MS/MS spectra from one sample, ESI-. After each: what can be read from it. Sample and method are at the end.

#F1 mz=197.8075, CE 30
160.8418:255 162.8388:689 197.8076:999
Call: Likely inorganic or metal-containing ion. Estimated probability 0.65. tR 384 s.

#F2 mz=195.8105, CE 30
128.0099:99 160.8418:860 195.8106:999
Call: Likely inorganic or metal-containing ion. A better scan would help confirm this. Estimated probability 0.78. tR 384 s.

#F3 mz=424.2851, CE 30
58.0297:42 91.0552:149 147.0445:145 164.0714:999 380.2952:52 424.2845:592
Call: A weak lead: FA 18:3 amide of phenylalanine, C27H39NO3, [M-H]-. Estimated probability 0.60. tR 385 s.
Peak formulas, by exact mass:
- m/z 58.0297 C2H4NO-
- m/z 91.0552 C7H7-
- m/z 147.0445 C9H7O2-
- m/z 164.0714 C9H10NO2-
- m/z 380.2952 C26H38NO-
- m/z 424.2845 C27H38NO3- precursor

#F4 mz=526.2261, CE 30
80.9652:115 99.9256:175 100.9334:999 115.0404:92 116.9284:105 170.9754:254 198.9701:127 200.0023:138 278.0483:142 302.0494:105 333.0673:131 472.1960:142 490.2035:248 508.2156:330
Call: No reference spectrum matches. No confident formula. Neutral losses: H2O to 508.2156. tR 385 s.

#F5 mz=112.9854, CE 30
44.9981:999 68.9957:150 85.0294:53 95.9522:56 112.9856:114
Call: Composition C2F3O2-; not identified further. Much of the strong signal is not assigned to this ion. tR 385 s.

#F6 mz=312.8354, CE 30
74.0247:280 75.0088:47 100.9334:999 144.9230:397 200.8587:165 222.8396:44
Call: Likely inorganic or metal-containing ion. Estimated probability 0.80. tR 386 s.

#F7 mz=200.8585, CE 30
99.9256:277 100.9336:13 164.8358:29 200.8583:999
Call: Likely inorganic or metal-containing ion. Estimated probability 0.80. tR 387 s.

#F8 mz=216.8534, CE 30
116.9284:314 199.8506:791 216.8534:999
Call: Likely inorganic or metal-containing ion. Estimated probability 0.80. tR 387 s.

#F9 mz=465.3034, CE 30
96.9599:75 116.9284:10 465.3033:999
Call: Likely cholesterol sulfate, CC(C)CCCC(C)C1CCC2C3CC=C4CC(OS(=O)(=O)O)CCC4(C)C3CCC12C or a close isomer (C27H46O4S, [M-H]-). Estimated probability 0.81. tR 387 s.
Structure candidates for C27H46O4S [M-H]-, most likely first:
- cholesterol sulfate, CC(C)CCCC(C)C1CCC2C3CC=C4CC(OS(=O)(=O)O)CCC4(C)C3CCC12C (44%)
- CC(CCC(C)(C)C)C1CCC2C3CC=C4CC(OS(=O)(=O)O)CCC4(C)C3CCC12C (6%)
- CC(C)CCCC(C)C1CC2C3CC=C4CC(OS(=O)(=O)O)CCC4(C)C3CCC2(C)C1 (3%)
- none of these (47%)
Peak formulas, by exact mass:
- m/z 96.9599 HO4S-
- m/z 465.3033 C27H45O4S- precursor

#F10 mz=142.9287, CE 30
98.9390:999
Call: Likely inorganic or metal-containing ion. A better scan would help confirm this. Estimated probability 0.78. tR 388 s.

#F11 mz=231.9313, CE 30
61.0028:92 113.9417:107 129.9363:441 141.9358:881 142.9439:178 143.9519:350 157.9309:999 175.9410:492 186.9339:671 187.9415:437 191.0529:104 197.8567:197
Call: Likely inorganic or metal-containing ion. Estimated probability 0.80. tR 388 s.

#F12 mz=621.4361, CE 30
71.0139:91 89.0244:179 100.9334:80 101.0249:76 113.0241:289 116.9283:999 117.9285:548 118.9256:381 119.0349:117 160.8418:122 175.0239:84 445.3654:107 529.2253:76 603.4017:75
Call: Ion formula probably C36H61O8-. A better scan would help confirm this. Much of the strong signal is not assigned to this ion. tR 388 s.

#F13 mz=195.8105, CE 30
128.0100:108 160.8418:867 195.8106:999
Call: Likely inorganic or metal-containing ion. A better scan would help confirm this. Estimated probability 0.78. tR 389 s.

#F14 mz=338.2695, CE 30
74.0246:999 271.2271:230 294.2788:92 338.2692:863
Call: C20H36NO3-; most likely C20H37NO3 as [M-H]-. No structure assigned. Class: Carboxylic acids and derivatives. Estimated probability 0.99. tR 389 s.
Peak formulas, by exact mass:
- m/z 74.0246 C2H4NO2-
- m/z 271.2271 C16H31O3-
- m/z 294.2788 C19H36NO-
- m/z 338.2692 C20H36NO3- precursor

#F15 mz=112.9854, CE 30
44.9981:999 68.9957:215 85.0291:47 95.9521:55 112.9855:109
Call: Composition C2F3O2-; not identified further. Much of the strong signal is not assigned to this ion. tR 389 s.

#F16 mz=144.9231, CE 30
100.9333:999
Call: Likely inorganic or metal-containing ion. A better scan would help confirm this. Estimated probability 0.78. tR 390 s.

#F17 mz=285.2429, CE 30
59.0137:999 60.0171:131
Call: Ion formula probably C17H33O3-. Estimated probability 0.81. tR 391 s.
Peak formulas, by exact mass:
- m/z 59.0137 C2H3O2-

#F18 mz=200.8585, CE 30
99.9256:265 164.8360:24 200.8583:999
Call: Likely inorganic or metal-containing ion. Estimated probability 0.80. tR 391 s.

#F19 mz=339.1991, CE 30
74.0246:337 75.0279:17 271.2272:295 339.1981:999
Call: Ion formula probably C19H31O3S-. A better scan would help confirm this. tR 391 s.

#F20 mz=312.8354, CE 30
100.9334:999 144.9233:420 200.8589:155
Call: Likely inorganic or metal-containing ion. Estimated probability 0.80. tR 391 s.

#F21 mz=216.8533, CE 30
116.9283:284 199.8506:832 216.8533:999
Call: Likely inorganic or metal-containing ion. Estimated probability 0.80. tR 391 s.

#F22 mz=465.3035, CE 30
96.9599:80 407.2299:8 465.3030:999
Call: Likely cholesterol sulfate, CC(C)CCCC(C)C1CCC2C3CC=C4CC(OS(=O)(=O)O)CCC4(C)C3CCC12C or a close isomer (C27H46O4S, [M-H]-). A better scan would help confirm this. Estimated probability 0.75. tR 392 s.
Structure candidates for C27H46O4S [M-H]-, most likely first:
- cholesterol sulfate, CC(C)CCCC(C)C1CCC2C3CC=C4CC(OS(=O)(=O)O)CCC4(C)C3CCC12C (39%)
- CC(CCC(C)(C)C)C1CCC2C3CC=C4CC(OS(=O)(=O)O)CCC4(C)C3CCC12C (5%)
- CC(C)CCCC(C)C1CC2C3CC=C4CC(OS(=O)(=O)O)CCC4(C)C3CCC2(C)C1 (3%)
- none of these (53%)
Peak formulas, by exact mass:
- m/z 96.9599 HO4S-
- m/z 465.3030 C27H45O4S- precursor

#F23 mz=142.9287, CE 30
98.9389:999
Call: Likely inorganic or metal-containing ion. A better scan would help confirm this. Estimated probability 0.75. tR 392 s.

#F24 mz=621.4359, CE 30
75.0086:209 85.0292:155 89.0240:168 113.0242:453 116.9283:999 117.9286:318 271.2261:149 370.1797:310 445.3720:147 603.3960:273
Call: Ion formula probably C36H61O8-. tR 392 s.

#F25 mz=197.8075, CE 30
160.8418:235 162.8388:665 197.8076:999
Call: Likely inorganic or metal-containing ion. Estimated probability 0.65. tR 392 s.

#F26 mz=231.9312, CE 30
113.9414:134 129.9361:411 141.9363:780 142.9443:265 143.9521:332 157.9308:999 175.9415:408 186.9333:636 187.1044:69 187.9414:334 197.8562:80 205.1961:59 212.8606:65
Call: Likely inorganic or metal-containing ion. Estimated probability 0.80. tR 392 s.

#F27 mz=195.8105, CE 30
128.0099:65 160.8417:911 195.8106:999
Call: Likely inorganic or metal-containing ion. A better scan would help confirm this. Estimated probability 0.78. tR 393 s.

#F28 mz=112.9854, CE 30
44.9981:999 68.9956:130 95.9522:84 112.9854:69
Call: Ion formula probably C2F3O2-. Much of the strong signal is not assigned to this ion. tR 394 s.

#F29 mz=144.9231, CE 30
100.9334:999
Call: Likely inorganic or metal-containing ion. A better scan would help confirm this. Estimated probability 0.78. tR 394 s.

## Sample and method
Species: Mus musculus
MS platform: Thermo Orbitrap Exploris 120
Dose: 0 mg/kg
Strain: C57BL/6J
Extract: 80% methanol-water
Time: 8 weeks
Material: ileal contents
Treatment: saline control (gavage)
Title: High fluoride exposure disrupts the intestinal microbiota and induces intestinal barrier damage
